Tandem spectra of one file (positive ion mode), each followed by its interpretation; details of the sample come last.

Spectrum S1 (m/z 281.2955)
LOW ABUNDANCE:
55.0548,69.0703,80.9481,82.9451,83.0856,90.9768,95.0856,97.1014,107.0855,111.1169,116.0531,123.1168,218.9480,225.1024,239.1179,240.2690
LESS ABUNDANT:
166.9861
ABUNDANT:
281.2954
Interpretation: Low-mass fragments fit 123.1168 C9H15+, 111.1169 C8H15+, 97.1014 C7H13+, 95.0856 C7H11+, 83.0856 C6H11+, 69.0703 C5H9+, 55.0548 C4H7+. Formula: undetermined. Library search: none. Eluted at 5.3 min.

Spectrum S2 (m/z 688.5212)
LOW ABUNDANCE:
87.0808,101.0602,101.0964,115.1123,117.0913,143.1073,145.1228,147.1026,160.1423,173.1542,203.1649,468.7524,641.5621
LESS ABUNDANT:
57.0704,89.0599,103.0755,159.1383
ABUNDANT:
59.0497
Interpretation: Likely formula C34H70O12 ([M+NH4]+, ion C34H74NO12+). Likely class: Organooxygen compounds. Eluted at 5.4 min.
Fragment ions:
- 203.1649 C11H23O3+
- 173.1542 C10H21O2+
- 159.1383 C9H19O2+
- 147.1026 C7H15O3+
- 145.1228 C8H17O2+
- 143.1073 C8H15O2+
- 117.0913 C6H13O2+
- 115.1123 C7H15O+
- 103.0755 C5H11O2+
- 101.0964 C6H13O+
- 101.0602 C5H9O2+
- 89.0599 C4H9O2+
- 87.0808 C5H11O+
- 59.0497 C3H7O+
- 57.0704 C4H9+

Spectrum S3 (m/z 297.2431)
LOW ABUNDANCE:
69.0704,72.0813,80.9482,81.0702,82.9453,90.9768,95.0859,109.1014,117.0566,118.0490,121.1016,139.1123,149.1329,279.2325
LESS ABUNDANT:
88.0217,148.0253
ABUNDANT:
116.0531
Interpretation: Composition C18H33O3+; not identified further. A better scan would help confirm this. Much of the strong signal is not assigned to this ion. Eluted at 5.4 min.

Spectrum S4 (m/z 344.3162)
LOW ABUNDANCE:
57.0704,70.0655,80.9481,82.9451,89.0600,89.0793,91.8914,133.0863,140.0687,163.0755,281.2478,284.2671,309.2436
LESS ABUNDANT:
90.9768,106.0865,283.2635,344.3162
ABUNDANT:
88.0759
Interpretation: [M+H]+ of C20H41NO3; a weak lead is N,N-bis(2-hydroxyethyl)hexadecanamide, CCCCCCCCCCCCCCCC(=O)N(CCO)CCO or something close to it. Eluted at 5.4 min.
Possible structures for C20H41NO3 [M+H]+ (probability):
- N,N-bis(2-hydroxyethyl)hexadecanamide, CCCCCCCCCCCCCCCC(=O)N(CCO)CCO 63%
- 2-(2-hydroxyethylamino)ethyl hexadecanoate, CCCCCCCCCCCCCCCC(=O)OCCNCCO (in silico) 4%
- other 33%
Fragment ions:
- 344.3162 C20H42NO3+ (precursor)
- 283.2635 C18H35O2+ loss of C2H7NO
- 106.0865 C4H12NO2+
- 88.0759 C4H10NO+
- 70.0655 C4H8N+

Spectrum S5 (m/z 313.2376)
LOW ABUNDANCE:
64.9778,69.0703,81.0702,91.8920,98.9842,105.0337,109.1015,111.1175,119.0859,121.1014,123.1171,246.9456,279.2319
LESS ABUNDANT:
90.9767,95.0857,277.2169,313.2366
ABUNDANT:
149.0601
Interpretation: Tentatively the lipid FA 18:2;O2 (C18H32O4, [M+H]+). A better scan would help confirm this. Eluted at 5.4 min.
Fragment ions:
- 313.2366 C18H33O4+ (precursor)
- 277.2169 C18H29O2+ loss of 2 H2O
- 149.0601 C9H9O2+
- 123.1171 C9H15+
- 121.1014 C9H13+
- 119.0859 C9H11+
- 111.1175 C8H15+
- 109.1015 C8H13+
- 105.0337 C7H5O+
- 95.0857 C7H11+
- 81.0702 C6H9+
- 69.0703 C5H9+

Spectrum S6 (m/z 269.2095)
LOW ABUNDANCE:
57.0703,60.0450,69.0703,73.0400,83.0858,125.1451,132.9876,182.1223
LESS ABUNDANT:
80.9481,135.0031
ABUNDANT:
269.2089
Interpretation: Composition C14H30NaO3+; not identified further. Another ion of the same compound would help confirm this. Eluted at 5.4 min.

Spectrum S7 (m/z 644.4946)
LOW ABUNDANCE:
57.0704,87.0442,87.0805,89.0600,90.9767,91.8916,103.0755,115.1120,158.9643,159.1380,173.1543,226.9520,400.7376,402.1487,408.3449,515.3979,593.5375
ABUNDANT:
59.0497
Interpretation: Likely formula C32H66O11 ([M+NH4]+, ion C32H70NO11+). Eluted at 5.5 min.
Fragment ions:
- 173.1543 C10H21O2+
- 159.1380 C9H19O2+
- 115.1120 C7H15O+
- 103.0755 C5H11O2+
- 89.0600 C4H9O2+
- 87.0805 C5H11O+
- 87.0442 C4H7O2+
- 59.0497 C3H7O+
- 57.0704 C4H9+

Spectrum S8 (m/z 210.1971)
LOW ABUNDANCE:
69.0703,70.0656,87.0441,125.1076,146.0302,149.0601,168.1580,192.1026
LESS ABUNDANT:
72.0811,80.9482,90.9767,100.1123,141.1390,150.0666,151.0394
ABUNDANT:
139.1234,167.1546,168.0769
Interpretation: Tentative composition C12H24N3+. Eluted at 5.5 min.
Fragment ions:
- 167.1546 C10H19N2+ loss of C2H5N
- 141.1390 C8H17N2+ loss of C4H7N
- 139.1234 C8H15N2+ loss of C4H9N
- 125.1076 C7H13N2+ loss of C5H11N
- 100.1123 C6H14N+
- 72.0811 C4H10N+
- 70.0656 C4H8N+
- 69.0703 C5H9+

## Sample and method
Organism: Homo sapiens
Instrument: Q Exactive
This injection: material: serum
Dataset: U19 T1000 Serum Untargeted Metabolomics
Keywords: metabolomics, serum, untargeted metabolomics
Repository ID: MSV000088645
